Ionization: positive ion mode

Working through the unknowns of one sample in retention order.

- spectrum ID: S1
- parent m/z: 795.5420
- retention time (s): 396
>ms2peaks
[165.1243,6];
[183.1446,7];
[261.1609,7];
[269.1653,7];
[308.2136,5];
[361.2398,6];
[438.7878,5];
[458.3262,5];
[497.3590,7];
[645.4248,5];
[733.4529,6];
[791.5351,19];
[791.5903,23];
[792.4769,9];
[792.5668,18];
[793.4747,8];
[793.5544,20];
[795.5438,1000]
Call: Ion formula probably C39H80NaO14+. This ion alone may not settle the call.

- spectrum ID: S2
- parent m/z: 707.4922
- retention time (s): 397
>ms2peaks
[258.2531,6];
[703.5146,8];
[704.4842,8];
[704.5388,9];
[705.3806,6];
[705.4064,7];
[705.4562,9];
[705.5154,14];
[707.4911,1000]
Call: Ion formula probably C35H72NaO12+. This ion alone may not settle the call.

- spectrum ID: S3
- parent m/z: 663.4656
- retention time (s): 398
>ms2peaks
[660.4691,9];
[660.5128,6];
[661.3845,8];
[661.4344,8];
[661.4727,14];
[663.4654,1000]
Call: Composition C33H68NaO11+; not identified further. This ion alone may not settle the call.

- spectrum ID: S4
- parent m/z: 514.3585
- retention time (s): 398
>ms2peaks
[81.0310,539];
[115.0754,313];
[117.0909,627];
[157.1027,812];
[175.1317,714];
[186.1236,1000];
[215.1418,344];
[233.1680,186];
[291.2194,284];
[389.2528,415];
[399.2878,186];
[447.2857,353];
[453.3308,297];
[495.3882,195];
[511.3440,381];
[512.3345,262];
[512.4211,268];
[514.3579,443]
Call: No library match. Formula: undetermined. Low-mass fragments fit 117.0909 C6H13O2+, 115.0754 C6H11O2+.

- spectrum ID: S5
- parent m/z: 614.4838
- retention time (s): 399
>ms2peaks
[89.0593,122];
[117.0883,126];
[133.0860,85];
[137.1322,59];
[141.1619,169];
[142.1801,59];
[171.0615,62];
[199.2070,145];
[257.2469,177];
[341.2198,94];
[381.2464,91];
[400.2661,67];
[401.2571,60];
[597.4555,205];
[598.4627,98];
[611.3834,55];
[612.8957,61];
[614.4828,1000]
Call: Ion formula probably C31H68NO10+.

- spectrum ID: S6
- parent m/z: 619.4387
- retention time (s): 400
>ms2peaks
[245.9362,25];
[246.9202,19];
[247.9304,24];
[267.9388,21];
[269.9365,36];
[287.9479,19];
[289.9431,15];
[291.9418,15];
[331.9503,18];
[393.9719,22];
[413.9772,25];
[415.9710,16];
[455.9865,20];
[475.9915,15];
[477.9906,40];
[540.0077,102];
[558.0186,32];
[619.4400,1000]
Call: Composition C31H64NaO10+; not identified further. This ion alone may not settle the call.

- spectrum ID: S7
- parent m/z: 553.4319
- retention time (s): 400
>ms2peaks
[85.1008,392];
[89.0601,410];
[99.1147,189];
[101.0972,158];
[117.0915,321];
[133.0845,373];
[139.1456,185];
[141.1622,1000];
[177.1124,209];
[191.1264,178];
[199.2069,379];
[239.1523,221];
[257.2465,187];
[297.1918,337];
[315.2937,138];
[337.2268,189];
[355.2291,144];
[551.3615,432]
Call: Ion formula probably C29H61O9+.

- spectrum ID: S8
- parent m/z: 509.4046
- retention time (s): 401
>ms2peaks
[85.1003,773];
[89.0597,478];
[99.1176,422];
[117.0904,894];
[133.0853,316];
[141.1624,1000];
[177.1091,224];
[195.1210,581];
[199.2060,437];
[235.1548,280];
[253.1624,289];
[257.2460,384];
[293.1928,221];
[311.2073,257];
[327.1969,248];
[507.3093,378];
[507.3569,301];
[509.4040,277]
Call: Ion formula probably C27H57O8+. This scan alone may not settle the call.

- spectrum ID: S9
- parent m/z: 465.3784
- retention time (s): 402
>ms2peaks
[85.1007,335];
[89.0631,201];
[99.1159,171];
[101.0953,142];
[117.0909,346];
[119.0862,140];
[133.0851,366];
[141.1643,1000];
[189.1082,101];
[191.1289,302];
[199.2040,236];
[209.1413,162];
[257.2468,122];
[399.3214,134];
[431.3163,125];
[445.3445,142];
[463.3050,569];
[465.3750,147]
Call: Ion C25H53O7+, likely [M+H]+ of C25H52O7; structure open. This scan alone may not settle the call.
Annotated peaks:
  465.3750 = precursor
  257.2468 = C16H33O2+
  141.1643 = C10H21+
  119.0862 = C9H11+
  117.0909 = C6H13O2+
  101.0953 = C6H13O+
  99.1159 = C7H15+
  85.1007 = C6H13+
Chance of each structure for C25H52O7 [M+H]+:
  0.31 CCCCCCCCCCCCCOCCOCCOCCOCCOCCOCCO
  0.03 CCCCCCC(CCCCC)COCCOCCOCCOCCOCCOCCO
  0.03 CCCCCCCC(CCCCC)OCCOCCOCCOCCOCCOCCO
  0.63 other

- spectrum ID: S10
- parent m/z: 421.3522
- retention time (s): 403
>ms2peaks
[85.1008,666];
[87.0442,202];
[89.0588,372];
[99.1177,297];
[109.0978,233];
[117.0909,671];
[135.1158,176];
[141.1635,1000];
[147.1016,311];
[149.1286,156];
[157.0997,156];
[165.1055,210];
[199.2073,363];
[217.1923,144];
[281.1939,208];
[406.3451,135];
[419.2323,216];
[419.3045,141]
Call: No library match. Formula candidates: C23H49O6+ (53% of fragment height). Top candidate: [M+H]+ of C23H48O6. Under C23H49O6+: assigned ions: 281.1939 C13H29O6+, 147.1016 C7H15O3+, 141.1635 C10H21+, 135.1158 C10H15+, 117.0909 C6H13O2+, 87.0442 C4H7O2+, 85.1008 C6H13+.

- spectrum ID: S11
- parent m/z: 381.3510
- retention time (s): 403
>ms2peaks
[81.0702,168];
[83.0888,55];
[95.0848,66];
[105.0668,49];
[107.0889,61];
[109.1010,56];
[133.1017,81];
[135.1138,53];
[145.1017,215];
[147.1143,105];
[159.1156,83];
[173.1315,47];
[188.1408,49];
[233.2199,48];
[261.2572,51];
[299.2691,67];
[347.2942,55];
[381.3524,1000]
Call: Ion formula probably C28H45+.

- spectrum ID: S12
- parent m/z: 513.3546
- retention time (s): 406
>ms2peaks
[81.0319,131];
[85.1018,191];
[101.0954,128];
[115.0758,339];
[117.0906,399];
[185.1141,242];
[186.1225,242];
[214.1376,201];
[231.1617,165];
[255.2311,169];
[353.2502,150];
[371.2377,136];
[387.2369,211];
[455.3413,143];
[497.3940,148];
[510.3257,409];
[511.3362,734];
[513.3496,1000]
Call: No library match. Formula: undetermined. Low-mass fragments fit 115.0758 C6H11O2+, 85.1018 C6H13+.

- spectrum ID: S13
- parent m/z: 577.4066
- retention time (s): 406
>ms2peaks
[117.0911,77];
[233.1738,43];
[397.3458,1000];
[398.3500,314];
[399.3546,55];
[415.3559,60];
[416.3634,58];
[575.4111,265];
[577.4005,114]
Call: Ion formula probably C34H57O7+. This scan alone may not settle the call.
Annotated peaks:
  415.3559 = C28H47O2+
  397.3458 = C28H45O+
  233.1738 = C12H25O4+
  117.0911 = C6H13O2+
Chance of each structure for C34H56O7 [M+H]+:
  0.10 CC1CCC2(CC3CC4C5CCC6CC(OC7OC(CO)C(O)C(O)C7O)CCC6(C)C5CCC4(C)C3C2C)OC1
  0.09 CC(C)C(C)CCC(C)C1CCC2C3CC=C4CC(OC5OC(CO)C(O)C(O)C5O)CCC4(C)C3C(=O)CC12C
  0.81 other

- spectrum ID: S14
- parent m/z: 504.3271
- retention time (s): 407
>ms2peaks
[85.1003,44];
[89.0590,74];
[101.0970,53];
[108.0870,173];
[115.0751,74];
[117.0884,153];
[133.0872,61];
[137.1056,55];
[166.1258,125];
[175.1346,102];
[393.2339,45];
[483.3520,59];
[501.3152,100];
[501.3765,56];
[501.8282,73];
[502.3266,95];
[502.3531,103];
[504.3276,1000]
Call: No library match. Formula: undetermined. Low-mass fragments fit 115.0751 C6H11O2+, 89.0590 C4H9O2+, 85.1003 C6H13+. Often a marker: 89.0590 (polyethylene glycol unit); isomers are possible.

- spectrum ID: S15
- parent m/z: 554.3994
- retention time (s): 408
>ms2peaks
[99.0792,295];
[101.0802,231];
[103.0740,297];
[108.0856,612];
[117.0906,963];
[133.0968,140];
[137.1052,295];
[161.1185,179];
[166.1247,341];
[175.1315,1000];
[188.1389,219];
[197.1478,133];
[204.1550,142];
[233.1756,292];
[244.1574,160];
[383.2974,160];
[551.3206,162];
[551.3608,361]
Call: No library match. Formula: undetermined. Low-mass fragments fit 133.0968 C5H13N2O2+.
